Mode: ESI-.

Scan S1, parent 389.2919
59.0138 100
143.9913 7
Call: Composition C21H41O6-; not identified further. A better scan would help confirm this. (p = 0.91) The spectrum may be mixed. RT 25.2 min. Collision energy 30.
Peak assignments: m/z 59.0138 C2H3O2-

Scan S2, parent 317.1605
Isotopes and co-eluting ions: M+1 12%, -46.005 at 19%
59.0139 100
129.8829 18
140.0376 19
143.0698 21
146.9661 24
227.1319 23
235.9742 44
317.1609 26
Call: Best ion formula, uncertain: C15H25O7-. A better scan would help confirm this. Some main peaks are unassigned, so the spectrum may be mixed. RT 25.2 min. Collision energy 30.

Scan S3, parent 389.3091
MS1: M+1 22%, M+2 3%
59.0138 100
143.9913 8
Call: Candidate ion formulas, none certain: C22H45O3S-, score 0.43. RT 25.2 min. Collision energy 30.

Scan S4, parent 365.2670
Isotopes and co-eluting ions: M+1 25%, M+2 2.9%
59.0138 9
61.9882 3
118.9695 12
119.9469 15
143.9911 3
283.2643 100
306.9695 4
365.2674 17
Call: Best ion formula, uncertain: C20H38NaO4-. Another ion of the same compound would help confirm this. (p = 0.81). RT 25.2 min. Collision energy 30.
Peak assignments: m/z 59.0138 C2H3O2-; m/z 283.2643 C18H35O2- loss of C2H3NaO2; m/z 365.2674 C20H38NaO4- precursor

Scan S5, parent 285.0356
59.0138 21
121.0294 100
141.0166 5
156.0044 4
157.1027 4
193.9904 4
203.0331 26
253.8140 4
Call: Candidate ion formulas, none certain: C10H9N2O8-, score 0.21; C13H14ClO3S-, score 0.08. The spectrum may be mixed. RT 25.2 min. Collision energy 30.

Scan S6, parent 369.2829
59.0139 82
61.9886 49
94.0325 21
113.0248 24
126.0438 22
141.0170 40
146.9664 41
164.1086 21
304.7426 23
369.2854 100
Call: Unassigned. The spectrum may be mixed. RT 25.2 min. Collision energy 30.

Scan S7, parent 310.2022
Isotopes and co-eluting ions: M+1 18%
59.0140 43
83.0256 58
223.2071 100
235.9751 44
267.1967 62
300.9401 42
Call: Best ion formula, uncertain: C17H28NO4-. A better scan would help confirm this. (p = 0.70). RT 25.2 min. Collision energy 30.
Peak assignments: m/z 59.0140 C2H3O2-; m/z 223.2071 C15H27O- loss of C2HNO3; m/z 267.1967 C16H27O3- loss of HNCO

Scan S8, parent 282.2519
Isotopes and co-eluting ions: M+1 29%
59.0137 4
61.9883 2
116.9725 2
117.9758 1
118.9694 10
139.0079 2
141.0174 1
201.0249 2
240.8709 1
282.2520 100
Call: Best ion formula, uncertain: C18H33O2-. The selected precursor is its M+1 isotope peak. RT 25.2 min. Collision energy 30.

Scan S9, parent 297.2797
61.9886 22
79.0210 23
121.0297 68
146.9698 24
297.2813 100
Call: Best ion formula, uncertain: C19H37O2-. The spectrum may be mixed. RT 25.2 min. Collision energy 30.

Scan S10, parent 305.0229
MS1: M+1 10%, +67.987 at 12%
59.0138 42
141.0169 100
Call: Probably not a sample metabolite as such: salt cluster ion, C8H12O8Na3-. (p = 0.97). RT 25.3 min. Collision energy 30.

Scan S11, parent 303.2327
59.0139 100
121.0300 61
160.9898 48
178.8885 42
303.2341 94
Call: C20H31O2-; most likely C20H32O2 as [M-H]-. No structure assigned. (p = 0.73) The spectrum may be mixed. RT 25.3 min. Collision energy 30.
Peak assignments: m/z 59.0139 C2H3O2-; m/z 121.0300 C7H5O2- loss of C13H26; m/z 303.2341 C20H31O2- precursor

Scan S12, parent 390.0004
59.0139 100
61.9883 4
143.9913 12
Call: Probably not a sample metabolite as such: salt cluster ion, C8H12NO11Na4-. (p = 0.97) The spectrum may be mixed. RT 25.3 min. Collision energy 30.

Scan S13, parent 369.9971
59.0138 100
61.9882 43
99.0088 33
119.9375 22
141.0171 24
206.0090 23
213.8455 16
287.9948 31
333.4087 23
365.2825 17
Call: Probably not a sample metabolite as such: magnesium adduct ion, MgC16H9NO6Cl-. (p = 0.51) The spectrum may be mixed. RT 25.3 min. Collision energy 30.

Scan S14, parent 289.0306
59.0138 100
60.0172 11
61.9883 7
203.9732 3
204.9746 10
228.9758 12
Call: Candidate ion formulas, none certain: C9H9N2O9-, score 0.24. The spectrum may be mixed. RT 25.3 min. Collision energy 30.

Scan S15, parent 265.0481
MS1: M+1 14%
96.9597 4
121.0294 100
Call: Candidate ion formulas, none certain: C9H14O7P-, score 0.86. If right, neutral C9H15O7P, [M-H]-. RT 25.3 min. Collision energy 30.

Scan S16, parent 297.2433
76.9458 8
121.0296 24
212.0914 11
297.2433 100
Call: Best ion formula, uncertain: C18H33O3-. The spectrum may be mixed. RT 25.3 min. Collision energy 30.

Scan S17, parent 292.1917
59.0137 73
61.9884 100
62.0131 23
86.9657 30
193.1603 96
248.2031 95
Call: Best ion formula, uncertain: C17H26NO3-. Another ion of the same compound would help confirm this. (p = 0.88) The spectrum may be mixed. RT 25.3 min. Collision energy 30.
Peak assignments: m/z 59.0137 C2H3O2-; m/z 193.1603 C13H21O- loss of C4H5NO2

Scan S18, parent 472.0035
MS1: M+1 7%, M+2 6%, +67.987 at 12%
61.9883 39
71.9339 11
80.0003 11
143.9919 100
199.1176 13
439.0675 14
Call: Probably not a sample metabolite as such: salt cluster ion, C10H15NO13Na5-. A better scan would help confirm this. (p = 0.69). RT 25.3 min. Collision energy 30.

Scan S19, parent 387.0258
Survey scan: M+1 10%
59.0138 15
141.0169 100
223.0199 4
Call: Probably not a sample metabolite as such: salt cluster ion, C10H15O10Na4-. (p = 0.89). RT 25.3 min. Collision energy 30.

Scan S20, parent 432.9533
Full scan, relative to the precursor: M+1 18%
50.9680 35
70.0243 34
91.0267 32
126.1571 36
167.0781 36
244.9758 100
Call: Reads as inorganic or metal-containing ion. A better scan would help confirm this. (p = 0.78). RT 25.3 min. Collision energy 30.

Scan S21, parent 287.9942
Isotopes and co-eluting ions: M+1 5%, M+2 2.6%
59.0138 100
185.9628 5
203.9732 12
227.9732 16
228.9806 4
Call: Neutral losses: C2H4O2 to 227.9732. Candidate ion formulas, none certain: C8H8N3O5P2-, score 0.59; C6H11NO8PS-, score 0.20. If right, neutral C8H9N3O5P2, [M-H]-. Under C8H8N3O5P2-: fragments: 227.9732 C6H4N3O3P2-, 203.9732 C4H4N3O3P2-, 59.0138 C2H3O2-. RT 25.3 min. Collision energy 30.

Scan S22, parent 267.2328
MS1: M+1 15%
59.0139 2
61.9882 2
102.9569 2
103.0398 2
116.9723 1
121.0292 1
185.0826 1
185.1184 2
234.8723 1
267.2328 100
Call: Best ion formula, uncertain: C17H31O2-. RT 25.3 min. Collision energy 30.

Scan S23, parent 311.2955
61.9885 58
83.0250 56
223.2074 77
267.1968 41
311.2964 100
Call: Best ion formula, uncertain: C20H39O2-. The spectrum may be mixed. RT 25.3 min. Collision energy 30.

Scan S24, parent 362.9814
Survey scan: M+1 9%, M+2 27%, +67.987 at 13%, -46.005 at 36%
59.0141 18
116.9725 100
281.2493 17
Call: Probably not a sample metabolite as such: salt cluster ion, C8H12O8ClNa4-. (p = 0.89). RT 25.3 min. Collision energy 30.

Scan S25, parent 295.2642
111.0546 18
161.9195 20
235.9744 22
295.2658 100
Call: Best ion formula, uncertain: C19H35O2-. A better scan would help confirm this. The spectrum may be mixed. RT 25.3 min. Collision energy 30.

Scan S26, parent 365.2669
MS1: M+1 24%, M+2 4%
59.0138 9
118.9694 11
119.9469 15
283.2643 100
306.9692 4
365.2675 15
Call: Best ion formula, uncertain: C20H38NaO4-. Another ion of the same compound would help confirm this. (p = 0.69). RT 25.3 min. Collision energy 30.
Peak assignments: m/z 59.0138 C2H3O2-; m/z 283.2643 C18H35O2- loss of C2H3NaO2; m/z 365.2675 C20H38NaO4- precursor

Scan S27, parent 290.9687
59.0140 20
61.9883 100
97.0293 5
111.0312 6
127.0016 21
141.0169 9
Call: Not annotated. RT 25.3 min. Collision energy 30.

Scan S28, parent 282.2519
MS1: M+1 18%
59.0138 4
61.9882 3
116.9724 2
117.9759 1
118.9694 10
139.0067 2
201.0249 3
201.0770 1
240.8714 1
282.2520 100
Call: Best ion formula, uncertain: C18H33O2-. The selected precursor is its M+1 isotope peak. RT 25.3 min. Collision energy 30.

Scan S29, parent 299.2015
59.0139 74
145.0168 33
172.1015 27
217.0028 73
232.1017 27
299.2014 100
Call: Best ion formula, uncertain: C20H27O2-. A better scan would help confirm this. The spectrum may be mixed. RT 25.3 min. Collision energy 30.

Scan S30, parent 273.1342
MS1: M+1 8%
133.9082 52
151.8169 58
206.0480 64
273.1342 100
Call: Best ion formula, uncertain: C13H21O6-. A better scan would help confirm this. Some main peaks are unassigned, so the spectrum may be mixed. RT 25.3 min. Collision energy 30.

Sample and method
Sample origin: Caenorhabditis elegans
MS platform: Thermo Orbitrap ID-X Tribrid
Preparation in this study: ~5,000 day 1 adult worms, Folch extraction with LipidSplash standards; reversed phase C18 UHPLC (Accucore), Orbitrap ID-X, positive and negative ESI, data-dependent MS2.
Sample: material: whole worms (day 1 adults); method: negative mode lipidomics, C18; medium: NGM plates with OP50, 51 mM NaCl; time: day 1 adult; genotype: osm-8(dr170) mutant
Project: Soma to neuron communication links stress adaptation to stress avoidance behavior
